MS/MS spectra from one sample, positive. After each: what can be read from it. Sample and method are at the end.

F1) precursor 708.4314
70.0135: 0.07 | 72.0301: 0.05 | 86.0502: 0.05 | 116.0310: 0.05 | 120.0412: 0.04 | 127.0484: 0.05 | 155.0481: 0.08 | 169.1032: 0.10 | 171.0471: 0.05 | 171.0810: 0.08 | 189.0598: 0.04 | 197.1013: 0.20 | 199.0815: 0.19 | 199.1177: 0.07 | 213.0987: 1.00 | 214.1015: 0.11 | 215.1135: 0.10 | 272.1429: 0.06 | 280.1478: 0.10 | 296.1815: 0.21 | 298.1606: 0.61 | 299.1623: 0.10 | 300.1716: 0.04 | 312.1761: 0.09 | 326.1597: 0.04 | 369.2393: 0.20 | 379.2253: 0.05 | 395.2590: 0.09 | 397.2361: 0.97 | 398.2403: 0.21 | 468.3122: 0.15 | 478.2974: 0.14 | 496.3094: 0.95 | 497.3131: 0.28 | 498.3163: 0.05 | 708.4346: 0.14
Ranked ion formulas (unconfirmed): C38H62NO11+ (score 0.12, explains 93%). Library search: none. Eluted at 185 s.

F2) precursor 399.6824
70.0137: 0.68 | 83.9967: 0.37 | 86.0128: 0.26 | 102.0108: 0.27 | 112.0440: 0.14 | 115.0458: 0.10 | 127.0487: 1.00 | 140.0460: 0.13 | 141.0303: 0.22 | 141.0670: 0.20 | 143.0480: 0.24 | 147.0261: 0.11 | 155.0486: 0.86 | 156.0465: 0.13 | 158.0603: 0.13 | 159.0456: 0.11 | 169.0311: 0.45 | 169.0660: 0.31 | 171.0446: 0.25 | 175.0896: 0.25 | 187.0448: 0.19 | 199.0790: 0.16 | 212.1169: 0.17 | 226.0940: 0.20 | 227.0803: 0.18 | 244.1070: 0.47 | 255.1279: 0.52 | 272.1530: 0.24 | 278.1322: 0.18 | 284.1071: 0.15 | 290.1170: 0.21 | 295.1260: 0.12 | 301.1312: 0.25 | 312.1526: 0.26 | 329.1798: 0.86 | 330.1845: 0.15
No confident formula. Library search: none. Eluted at 89 s.

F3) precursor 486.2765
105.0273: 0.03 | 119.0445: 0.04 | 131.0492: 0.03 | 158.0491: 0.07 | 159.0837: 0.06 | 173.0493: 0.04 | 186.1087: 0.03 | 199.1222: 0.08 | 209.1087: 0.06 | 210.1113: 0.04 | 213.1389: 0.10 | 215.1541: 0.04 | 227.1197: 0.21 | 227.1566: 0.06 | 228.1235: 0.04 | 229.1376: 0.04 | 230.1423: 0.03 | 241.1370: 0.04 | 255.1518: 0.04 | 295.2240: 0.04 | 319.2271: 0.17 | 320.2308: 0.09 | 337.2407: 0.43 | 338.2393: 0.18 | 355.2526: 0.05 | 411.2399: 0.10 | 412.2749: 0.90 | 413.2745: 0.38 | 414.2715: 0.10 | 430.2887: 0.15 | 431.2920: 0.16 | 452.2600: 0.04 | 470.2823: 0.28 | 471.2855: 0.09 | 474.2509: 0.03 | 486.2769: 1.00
Neutral losses: C2H2O3 to 412.2749, C2H5NO2 to 411.2399. No confident formula. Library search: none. Eluted at 236 s.

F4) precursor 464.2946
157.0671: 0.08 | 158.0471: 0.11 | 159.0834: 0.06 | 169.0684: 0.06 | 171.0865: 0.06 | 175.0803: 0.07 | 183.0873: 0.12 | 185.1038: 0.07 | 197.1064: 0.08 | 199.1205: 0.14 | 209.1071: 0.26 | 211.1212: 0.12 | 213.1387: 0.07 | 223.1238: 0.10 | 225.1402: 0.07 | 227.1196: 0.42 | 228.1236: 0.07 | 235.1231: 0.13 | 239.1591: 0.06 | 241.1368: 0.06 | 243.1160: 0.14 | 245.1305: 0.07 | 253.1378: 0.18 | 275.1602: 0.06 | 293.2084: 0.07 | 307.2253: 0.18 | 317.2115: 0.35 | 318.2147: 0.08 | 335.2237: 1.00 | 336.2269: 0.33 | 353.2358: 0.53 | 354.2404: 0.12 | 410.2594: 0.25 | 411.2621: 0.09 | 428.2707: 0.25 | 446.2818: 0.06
Neutral losses: 2 H2O to 428.2707, 3 H2O to 410.2594. By mass alone: 171.0865 C6H11N4O2+. Ranked ion formulas (unconfirmed): C28H38N3O3+ (score 0.11, explains 92%). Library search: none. Eluted at 227 s.

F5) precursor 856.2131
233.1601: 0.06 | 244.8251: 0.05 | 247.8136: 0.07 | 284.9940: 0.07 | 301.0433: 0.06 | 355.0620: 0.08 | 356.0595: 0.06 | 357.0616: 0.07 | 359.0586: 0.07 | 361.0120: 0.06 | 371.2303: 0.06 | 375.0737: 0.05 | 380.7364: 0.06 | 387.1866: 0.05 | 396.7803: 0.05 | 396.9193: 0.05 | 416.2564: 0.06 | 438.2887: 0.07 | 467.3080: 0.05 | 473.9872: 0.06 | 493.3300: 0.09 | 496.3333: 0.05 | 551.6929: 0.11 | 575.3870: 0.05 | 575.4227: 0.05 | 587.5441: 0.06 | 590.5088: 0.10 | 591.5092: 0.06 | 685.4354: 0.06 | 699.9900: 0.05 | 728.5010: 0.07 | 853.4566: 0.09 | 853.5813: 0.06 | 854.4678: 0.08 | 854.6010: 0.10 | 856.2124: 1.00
Tentative composition C42H40NaO18+. What was isolated is the M+1 isotope of that ion. Eluted at 460 s.

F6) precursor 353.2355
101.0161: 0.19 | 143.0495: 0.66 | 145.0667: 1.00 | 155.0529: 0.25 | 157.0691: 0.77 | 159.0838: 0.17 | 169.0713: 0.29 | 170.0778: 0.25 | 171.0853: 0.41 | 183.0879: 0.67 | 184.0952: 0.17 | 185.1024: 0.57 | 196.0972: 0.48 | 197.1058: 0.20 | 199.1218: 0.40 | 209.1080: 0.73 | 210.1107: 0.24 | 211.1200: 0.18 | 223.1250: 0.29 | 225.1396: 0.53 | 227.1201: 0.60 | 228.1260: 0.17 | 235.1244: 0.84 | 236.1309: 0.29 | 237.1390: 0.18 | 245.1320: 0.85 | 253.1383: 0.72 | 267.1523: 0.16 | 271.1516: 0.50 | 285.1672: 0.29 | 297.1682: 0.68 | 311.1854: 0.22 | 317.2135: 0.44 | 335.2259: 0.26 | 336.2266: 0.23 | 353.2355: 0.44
Neutral losses: H2O to 335.2259, 2 H2O to 317.2135, C3H6 to 311.1854. No confident formula. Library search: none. Eluted at 244 s.

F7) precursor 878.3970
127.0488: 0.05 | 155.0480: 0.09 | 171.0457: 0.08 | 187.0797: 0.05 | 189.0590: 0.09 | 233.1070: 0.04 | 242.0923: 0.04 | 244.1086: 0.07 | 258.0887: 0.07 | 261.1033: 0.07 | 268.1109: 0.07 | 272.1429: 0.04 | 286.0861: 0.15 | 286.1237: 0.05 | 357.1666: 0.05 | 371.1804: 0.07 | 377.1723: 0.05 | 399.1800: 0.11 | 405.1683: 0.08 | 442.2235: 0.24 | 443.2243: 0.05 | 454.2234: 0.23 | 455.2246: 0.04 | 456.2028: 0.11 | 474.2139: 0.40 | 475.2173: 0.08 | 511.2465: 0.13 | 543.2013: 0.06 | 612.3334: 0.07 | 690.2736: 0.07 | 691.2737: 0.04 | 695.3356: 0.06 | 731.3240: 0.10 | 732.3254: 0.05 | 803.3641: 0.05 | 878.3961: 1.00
Neutral losses: C2H5NO2 to 803.3641. No confident formula. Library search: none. Eluted at 165 s.

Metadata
Source: Xenorhabdus hominickii
Instrument: impact HD
Preparation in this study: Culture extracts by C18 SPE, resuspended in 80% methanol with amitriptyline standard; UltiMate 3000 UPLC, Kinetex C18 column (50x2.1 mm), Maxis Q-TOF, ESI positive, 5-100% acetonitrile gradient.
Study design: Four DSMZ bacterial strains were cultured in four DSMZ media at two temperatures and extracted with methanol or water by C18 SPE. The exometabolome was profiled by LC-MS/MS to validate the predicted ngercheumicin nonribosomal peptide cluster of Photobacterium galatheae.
Sample metadata: strain: DSM 17903; setting: growth temperature 30 C; medium: DSMZ medium 514; extract: methanol
Dataset: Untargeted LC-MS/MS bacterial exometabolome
